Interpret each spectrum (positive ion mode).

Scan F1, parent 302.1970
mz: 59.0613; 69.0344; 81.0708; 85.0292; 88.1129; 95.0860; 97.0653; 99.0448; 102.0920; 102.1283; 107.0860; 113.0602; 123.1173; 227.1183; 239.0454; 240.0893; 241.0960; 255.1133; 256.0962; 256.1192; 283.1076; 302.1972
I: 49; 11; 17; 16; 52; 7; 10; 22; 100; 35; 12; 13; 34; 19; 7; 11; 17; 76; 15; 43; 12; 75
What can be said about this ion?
Likely formula C15H27NO5 ([M+H]+, ion C15H28NO5+). This scan alone may not settle the call. Elutes at 110 s.
Annotated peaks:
- 302.1972 = C15H28NO5+ (precursor)
- 123.1173 = C9H15+
- 113.0602 = C6H9O2+
- 107.0860 = C8H11+
- 102.1283 = C6H16N+
- 102.0920 = C5H12NO+
- 99.0448 = C5H7O2+
- 97.0653 = C6H9O+
- 95.0860 = C7H11+
- 88.1129 = C5H14N+
- 85.0292 = C4H5O2+
- 81.0708 = C6H9+
- 69.0344 = C4H5O+

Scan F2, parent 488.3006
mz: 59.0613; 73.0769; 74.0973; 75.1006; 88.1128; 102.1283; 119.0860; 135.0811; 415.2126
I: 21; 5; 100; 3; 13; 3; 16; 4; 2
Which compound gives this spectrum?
Tentatively glycocholic acid, CC(CCC(=O)NCC(=O)O)C1CCC2C3C(O)CC4CC(O)CCC4(C)C3CC(O)C12C (C26H43NO6, [M+Na]+). Another ion of the same compound would help confirm this. Elutes at 121 s.
Annotated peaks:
- 119.0860 = C9H11+
- 88.1128 = C5H14N+
- 74.0973 = C4H12N+

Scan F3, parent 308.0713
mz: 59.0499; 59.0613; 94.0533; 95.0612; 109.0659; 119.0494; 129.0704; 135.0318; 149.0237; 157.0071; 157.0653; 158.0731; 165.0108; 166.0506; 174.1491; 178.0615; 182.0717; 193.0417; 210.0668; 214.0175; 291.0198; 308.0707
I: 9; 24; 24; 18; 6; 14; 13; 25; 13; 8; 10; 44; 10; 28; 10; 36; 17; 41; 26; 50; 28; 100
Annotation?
Tentatively methyl N-[4-(pyridin-2-ylsulfamoyl)phenyl]carbamate, COC(=O)Nc1ccc(S(=O)(=O)Nc2ccccn2)cc1 (C13H13N3O4S, [M+H]+). This scan alone may not settle the call. Elutes at 117 s.
Annotated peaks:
- 308.0707 = C13H14N3O4S+ (precursor)
- 214.0175 = C8H8NO4S+ loss of C5H6N2
- 210.0668 = C12H8N3O+ loss of CH6O3S
- 182.0717 = C11H8N3+
- 178.0615 = C8H8N3O2+
- 166.0506 = C8H8NO3+
- 158.0731 = C9H8N3+
- 157.0653 = C11H9O+
- 157.0071 = C5H5N2O2S+
- 149.0237 = C8H5O3+
- 135.0318 = C7H5NO2+•
- 129.0704 = C10H9+
- 119.0494 = C8H7O+
- 109.0659 = C7H9O+
- 95.0612 = C5H7N2+
- 94.0533 = C5H6N2+•
- 59.0613 = C2H7N2+
- 59.0499 = C3H7O+
Candidates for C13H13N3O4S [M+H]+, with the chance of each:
- methyl N-[4-(pyridin-2-ylsulfamoyl)phenyl]carbamate, COC(=O)Nc1ccc(S(=O)(=O)Nc2ccccn2)cc1, p=63%
- other, p=37%

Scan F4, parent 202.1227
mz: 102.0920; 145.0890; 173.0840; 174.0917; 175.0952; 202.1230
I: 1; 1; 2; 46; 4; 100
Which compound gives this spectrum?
Tentatively 6-ethoxy-2,4-dimethylquinoline, CCOc1ccc2nc(C)cc(C)c2c1 (C13H15NO, [M+H]+). Likely class: Quinolines and derivatives. Elutes at 135 s.
Annotated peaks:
- 202.1230 = C13H16NO+ (precursor)
- 174.0917 = C11H12NO+ loss of C2H4
Candidates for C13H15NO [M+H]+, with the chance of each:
- 6-ethoxy-2,4-dimethylquinoline, CCOc1ccc2nc(C)cc(C)c2c1, p=67%
- other, p=33%

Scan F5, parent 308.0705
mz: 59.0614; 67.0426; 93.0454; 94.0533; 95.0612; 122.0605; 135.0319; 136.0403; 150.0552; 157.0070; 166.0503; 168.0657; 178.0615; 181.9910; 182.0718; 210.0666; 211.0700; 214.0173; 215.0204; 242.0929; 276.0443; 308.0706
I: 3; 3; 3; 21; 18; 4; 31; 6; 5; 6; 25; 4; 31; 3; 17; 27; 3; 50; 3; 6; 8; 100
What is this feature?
[M+H]+ of C13H13N3O4S, probably methyl N-[4-(pyridin-2-ylsulfamoyl)phenyl]carbamate, COC(=O)Nc1ccc(S(=O)(=O)Nc2ccccn2)cc1. Likely class: Benzene and substituted derivatives. Elutes at 108 s.
Annotated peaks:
- 308.0706 = C13H14N3O4S+ (precursor)
- 276.0443 = C12H10N3O3S+ loss of CH4O
- 242.0929 = C13H12N3O2+ loss of H2O2S
- 214.0173 = C8H8NO4S+ from *S(=O)(=O)c1ccc(NC(=O)OC)cc1
- 210.0666 = C12H8N3O+ loss of CH6O3S
- 182.0718 = C11H8N3+
- 181.9910 = C7H4NO3S+
- 178.0615 = C8H8N3O2+
- 168.0657 = C8H10NO3+
- 166.0503 = C8H8NO3+
- 157.0070 = C5H5N2O2S+ from *S(=O)(=O)Nc1ccccn1
- 150.0552 = C8H8NO2+ from *c1ccc(NC(=O)OC)cc1
- 136.0403 = C7H6NO2+
- 135.0319 = C7H5NO2+•
- 122.0605 = C7H8NO+
- 95.0612 = C5H7N2+ from *Nc1ccccn1
- 94.0533 = C5H6N2+•
- 93.0454 = C5H5N2+ from *Nc1ccccn1
- 59.0614 = C2H7N2+
Candidates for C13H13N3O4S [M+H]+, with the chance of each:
- methyl N-[4-(pyridin-2-ylsulfamoyl)phenyl]carbamate, COC(=O)Nc1ccc(S(=O)(=O)Nc2ccccn2)cc1, p=74%
- other, p=26%

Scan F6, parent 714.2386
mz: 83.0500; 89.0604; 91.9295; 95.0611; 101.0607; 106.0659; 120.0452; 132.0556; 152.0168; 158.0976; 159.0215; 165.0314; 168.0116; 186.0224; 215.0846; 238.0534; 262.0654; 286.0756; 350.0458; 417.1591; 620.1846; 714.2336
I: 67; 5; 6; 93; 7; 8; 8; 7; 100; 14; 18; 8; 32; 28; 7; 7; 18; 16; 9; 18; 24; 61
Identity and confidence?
Low-mass fragments fit 158.0976 C11H12N+, 106.0659 C7H8N+, 95.0611 C5H7N2+, 89.0604 C4H9O2+. Elutes at 105 s.

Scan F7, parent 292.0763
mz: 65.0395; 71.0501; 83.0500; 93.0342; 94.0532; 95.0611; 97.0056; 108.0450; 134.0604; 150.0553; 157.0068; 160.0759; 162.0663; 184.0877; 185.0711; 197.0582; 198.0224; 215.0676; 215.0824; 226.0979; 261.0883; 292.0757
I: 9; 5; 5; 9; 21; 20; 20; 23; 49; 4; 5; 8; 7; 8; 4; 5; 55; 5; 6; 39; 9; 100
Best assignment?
[M+H]+ of C13H13N3O3S, probably CC(=O)Nc1ccc(S(=O)(=O)Nc2ccccn2)cc1. Likely class: Benzene and substituted derivatives. Elutes at 115 s.
Annotated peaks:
- 292.0757 = C13H14N3O3S+ (precursor)
- 226.0979 = C13H12N3O+ loss of H2O2S
- 215.0824 = C12H11N2O2+ loss of CH3NOS
- 198.0224 = C8H8NO3S+ from *S(=O)(=O)c1ccc(NC(C)=O)cc1
- 185.0711 = C11H9N2O+
- 184.0877 = C11H10N3+
- 162.0663 = C8H8N3O+
- 160.0759 = C10H10NO+
- 157.0068 = C5H5N2O2S+ from *S(=O)(=O)Nc1ccccn1
- 150.0553 = C8H8NO2+
- 134.0604 = C8H8NO+ from *c1ccc(NC(C)=O)cc1
- 108.0450 = C6H6NO+
- 95.0611 = C5H7N2+ from *Nc1ccccn1
- 94.0532 = C5H6N2+•
- 93.0342 = C6H5O+
- 83.0500 = C5H7O+
- 71.0501 = C4H7O+
- 65.0395 = C5H5+
Candidates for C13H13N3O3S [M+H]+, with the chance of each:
- CC(=O)Nc1ccc(S(=O)(=O)Nc2ccccn2)cc1, p=80%
- other, p=20%

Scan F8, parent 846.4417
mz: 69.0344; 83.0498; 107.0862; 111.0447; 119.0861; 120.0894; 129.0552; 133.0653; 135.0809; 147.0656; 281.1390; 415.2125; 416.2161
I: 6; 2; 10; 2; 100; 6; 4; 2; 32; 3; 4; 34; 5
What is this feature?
Low-mass fragments fit 119.0861 C9H11+, 107.0862 C8H11+, 69.0344 C4H5O+. Elutes at 132 s.

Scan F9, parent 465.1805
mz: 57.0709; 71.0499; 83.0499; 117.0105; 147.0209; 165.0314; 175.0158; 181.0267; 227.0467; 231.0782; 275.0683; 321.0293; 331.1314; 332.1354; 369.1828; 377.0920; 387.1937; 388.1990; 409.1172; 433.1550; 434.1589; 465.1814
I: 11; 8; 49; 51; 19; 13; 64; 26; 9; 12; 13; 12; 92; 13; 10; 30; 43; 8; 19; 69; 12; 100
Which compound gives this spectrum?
Tentative composition C20H35O8P2+. Another ion of the same compound would help confirm this. Elutes at 134 s.
Annotated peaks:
- 465.1814 = C20H35O8P2+ (precursor)
- 433.1550 = C19H31O7P2+ loss of CH4O
- 409.1172 = C16H27O8P2+ loss of C4H8
- 377.0920 = C15H23O7P2+ loss of C5H12O
- 369.1828 = C19H30O5P+ loss of CH5O3P
- 321.0293 = C11H15O7P2+
- 231.0782 = C10H16O4P+
- 227.0467 = C10H12O4P+
- 181.0267 = C5H10O5P+
- 175.0158 = C6H8O4P+
- 165.0314 = C5H10O4P+
- 147.0209 = C5H8O3P+
- 83.0499 = C5H7O+
- 71.0499 = C4H7O+
- 57.0709 = C4H9+

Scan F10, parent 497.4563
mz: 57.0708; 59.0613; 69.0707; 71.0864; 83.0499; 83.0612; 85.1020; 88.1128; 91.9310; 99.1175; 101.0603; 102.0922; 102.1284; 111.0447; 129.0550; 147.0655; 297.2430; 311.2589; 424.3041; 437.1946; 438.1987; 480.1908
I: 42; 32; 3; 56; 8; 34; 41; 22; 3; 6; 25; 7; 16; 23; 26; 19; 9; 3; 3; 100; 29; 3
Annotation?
Tentative composition C31H61O4+. Some main peaks are unassigned, so the spectrum may be mixed. Elutes at 123 s.

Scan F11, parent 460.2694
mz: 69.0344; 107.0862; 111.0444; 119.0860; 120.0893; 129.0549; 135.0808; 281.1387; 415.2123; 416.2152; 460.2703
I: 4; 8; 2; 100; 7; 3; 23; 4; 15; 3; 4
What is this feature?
Mass differences fit C2H7N to 415.2123. Low-mass fragments fit 119.0860 C9H11+, 107.0862 C8H11+. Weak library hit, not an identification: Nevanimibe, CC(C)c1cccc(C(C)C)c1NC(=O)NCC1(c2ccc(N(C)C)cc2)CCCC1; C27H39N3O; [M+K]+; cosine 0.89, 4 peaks. Elutes at 127 s.

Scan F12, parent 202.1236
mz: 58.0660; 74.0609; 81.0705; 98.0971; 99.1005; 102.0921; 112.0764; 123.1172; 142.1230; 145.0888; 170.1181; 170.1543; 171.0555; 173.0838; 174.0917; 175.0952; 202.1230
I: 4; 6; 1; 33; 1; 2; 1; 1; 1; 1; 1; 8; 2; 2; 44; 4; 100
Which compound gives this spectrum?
Tentative composition C13H16NO+. This scan alone may not settle the call. Elutes at 116 s.
Annotated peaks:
- 202.1230 = C13H16NO+ (precursor)
- 174.0917 = C11H12NO+ loss of C2H4
- 102.0921 = C5H12NO+
- 98.0971 = C6H12N+
- 74.0609 = C3H8NO+
- 58.0660 = C3H8N+
Candidates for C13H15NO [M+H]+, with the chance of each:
- 6-ethoxy-2,4-dimethylquinoline, CCOc1ccc2nc(C)cc(C)c2c1, p=21%
- other, p=79%

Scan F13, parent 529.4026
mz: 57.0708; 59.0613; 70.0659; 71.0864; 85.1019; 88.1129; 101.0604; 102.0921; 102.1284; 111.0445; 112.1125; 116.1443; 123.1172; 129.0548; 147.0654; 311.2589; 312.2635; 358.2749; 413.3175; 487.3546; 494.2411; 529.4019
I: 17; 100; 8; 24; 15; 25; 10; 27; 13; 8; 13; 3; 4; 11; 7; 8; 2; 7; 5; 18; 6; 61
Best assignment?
Likely formula C32H53N2O4 ([M]+, ion C32H53N2O4+). Likely class: Steroids and steroid derivatives. Elutes at 118 s.
Annotated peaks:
- 529.4019 = C32H53N2O4+ (precursor)
- 487.3546 = C29H47N2O4+ loss of C3H6
- 413.3175 = C26H41N2O2+
- 358.2749 = C23H36NO2+
- 311.2589 = C19H35O3+
- 147.0654 = C6H11O4+
- 129.0548 = C6H9O3+
- 112.1125 = C7H14N+
- 111.0445 = C6H7O2+
- 102.1284 = C6H16N+
- 102.0921 = C5H12NO+
- 101.0604 = C5H9O2+
- 88.1129 = C5H14N+
- 85.1019 = C6H13+
- 71.0864 = C5H11+
- 70.0659 = C4H8N+
- 59.0613 = C2H7N2+
- 57.0708 = C4H9+
Candidates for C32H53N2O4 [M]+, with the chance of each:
- Rocuronium, C=CC[N+]1(C2CC3C4CCC5CC(O)C(N6CCOCC6)CC5(C)C4CCC3(C)C2OC(C)=O)CCCC1, p=30%
- C=CC[N+]1(C2CC3C4CCC5CC(OC(C)=O)C(N6CCOCC6)CC5(C)C4CCC3(C)C2O)CCCC1, p=26%
- C=CC[N+]1(C2(N3CCOCC3)CC3(C)C(CCC4C3CCC3(C)C(OC(C)=O)CCC43)CC2O)CCCC1, p=6%
- other, p=38%

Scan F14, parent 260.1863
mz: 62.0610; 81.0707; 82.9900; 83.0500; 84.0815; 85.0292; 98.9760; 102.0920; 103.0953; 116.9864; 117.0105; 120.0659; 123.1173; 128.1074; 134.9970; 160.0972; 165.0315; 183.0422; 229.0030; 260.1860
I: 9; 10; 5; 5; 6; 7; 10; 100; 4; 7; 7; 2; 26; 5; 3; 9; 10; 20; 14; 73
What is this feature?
Tentative composition C13H26NO4+. Elutes at 108 s.
Annotated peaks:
- 260.1860 = C13H26NO4+ (precursor)
- 160.0972 = C7H14NO3+
- 128.1074 = C7H14NO+
- 123.1173 = C9H15+
- 102.0920 = C5H12NO+
- 85.0292 = C4H5O2+
- 84.0815 = C5H10N+
- 83.0500 = C5H7O+
- 81.0707 = C6H9+
- 62.0610 = C2H8NO+

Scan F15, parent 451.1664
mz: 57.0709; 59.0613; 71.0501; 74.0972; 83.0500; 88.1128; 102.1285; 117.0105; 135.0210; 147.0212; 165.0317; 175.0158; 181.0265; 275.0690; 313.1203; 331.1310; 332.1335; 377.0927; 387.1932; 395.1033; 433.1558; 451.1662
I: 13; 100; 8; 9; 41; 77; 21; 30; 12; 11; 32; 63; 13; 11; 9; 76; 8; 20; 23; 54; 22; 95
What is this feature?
Mass differences fit H2O to 433.1558. Low-mass fragments fit 102.1285 C6H16N+, 88.1128 C5H14N+, 74.0972 C4H12N+, 71.0501 C4H7O+, 59.0613 C2H7N2+, 57.0709 C4H9+. Ranked ion formulas (unconfirmed): C21H28N2O7P+, score 0.10. Elutes at 121 s.

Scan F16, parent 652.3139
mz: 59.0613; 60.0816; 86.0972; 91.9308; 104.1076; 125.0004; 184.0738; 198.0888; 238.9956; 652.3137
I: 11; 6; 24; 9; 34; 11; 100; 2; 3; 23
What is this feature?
Low-mass fragments fit 104.1076 C5H14NO+, 86.0972 C5H12N+, 60.0816 C3H10N+, 59.0613 C2H7N2+. Often a marker: 104.1076 (choline); isomers are possible. Elutes at 134 s.

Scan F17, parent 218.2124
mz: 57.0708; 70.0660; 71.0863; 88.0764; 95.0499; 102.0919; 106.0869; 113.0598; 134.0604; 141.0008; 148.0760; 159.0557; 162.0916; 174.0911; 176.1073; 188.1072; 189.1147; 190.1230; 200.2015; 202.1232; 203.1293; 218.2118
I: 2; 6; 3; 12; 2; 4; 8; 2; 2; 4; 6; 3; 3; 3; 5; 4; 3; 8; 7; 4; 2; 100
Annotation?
Tentative composition C12H28NO2+. Elutes at 118 s.

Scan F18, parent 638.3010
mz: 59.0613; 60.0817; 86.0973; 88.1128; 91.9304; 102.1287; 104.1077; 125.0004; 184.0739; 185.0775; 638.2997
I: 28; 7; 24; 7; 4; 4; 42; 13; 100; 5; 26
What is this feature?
Low-mass fragments fit 104.1077 C5H14NO+, 88.1128 C5H14N+, 86.0973 C5H12N+, 60.0817 C3H10N+, 59.0613 C2H7N2+. Often a marker: 104.1077 (choline); isomers are possible. Elutes at 119 s.

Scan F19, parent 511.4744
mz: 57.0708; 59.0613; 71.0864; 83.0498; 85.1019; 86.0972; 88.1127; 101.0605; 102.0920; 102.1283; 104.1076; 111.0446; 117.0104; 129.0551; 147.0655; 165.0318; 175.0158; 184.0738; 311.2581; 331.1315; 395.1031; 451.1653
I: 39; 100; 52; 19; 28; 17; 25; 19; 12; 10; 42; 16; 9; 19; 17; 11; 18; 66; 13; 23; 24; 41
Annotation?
Low-mass fragments fit 104.1076 C5H14NO+, 102.1283 C6H16N+, 88.1127 C5H14N+, 86.0972 C5H12N+, 85.1019 C6H13+, 71.0864 C5H11+, 59.0613 C2H7N2+, 57.0708 C4H9+. Often a marker: 104.1076 (choline); isomers are possible. Elutes at 118 s.

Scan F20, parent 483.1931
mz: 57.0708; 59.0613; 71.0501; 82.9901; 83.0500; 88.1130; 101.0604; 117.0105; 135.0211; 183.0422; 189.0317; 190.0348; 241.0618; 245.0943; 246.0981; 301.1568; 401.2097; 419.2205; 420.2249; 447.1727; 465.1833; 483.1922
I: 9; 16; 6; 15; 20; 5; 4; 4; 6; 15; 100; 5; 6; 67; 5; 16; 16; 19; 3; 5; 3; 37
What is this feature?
Likely metal adduct ion. Elutes at 117 s.

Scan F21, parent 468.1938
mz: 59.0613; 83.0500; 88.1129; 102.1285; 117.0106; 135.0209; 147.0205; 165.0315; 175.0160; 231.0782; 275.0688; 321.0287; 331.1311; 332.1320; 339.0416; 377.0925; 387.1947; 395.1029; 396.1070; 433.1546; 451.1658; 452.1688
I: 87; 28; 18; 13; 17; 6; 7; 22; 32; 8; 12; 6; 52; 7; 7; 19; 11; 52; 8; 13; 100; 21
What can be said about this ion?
Low-mass fragments fit 102.1285 C6H16N+, 88.1129 C5H14N+, 83.0500 C5H7O+, 59.0613 C2H7N2+. Elutes at 117 s.

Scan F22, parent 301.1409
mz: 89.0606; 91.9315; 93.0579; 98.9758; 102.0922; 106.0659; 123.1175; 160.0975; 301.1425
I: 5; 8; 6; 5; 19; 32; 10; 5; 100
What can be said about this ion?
Low-mass fragments fit 123.1175 C9H15+, 106.0659 C7H8N+, 89.0606 C4H9O2+. Often a marker: 89.0606 (polyethylene glycol unit); isomers are possible. Elutes at 135 s.

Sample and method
Organism or sample type: Homo sapiens
Acquired on: Q-Exactive
Preparation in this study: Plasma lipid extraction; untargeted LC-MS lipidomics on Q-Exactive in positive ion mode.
Material: plasma
Method: positive mode LC-MS, Q-Exactive
Clinical group: early-stage lung cancer
Project: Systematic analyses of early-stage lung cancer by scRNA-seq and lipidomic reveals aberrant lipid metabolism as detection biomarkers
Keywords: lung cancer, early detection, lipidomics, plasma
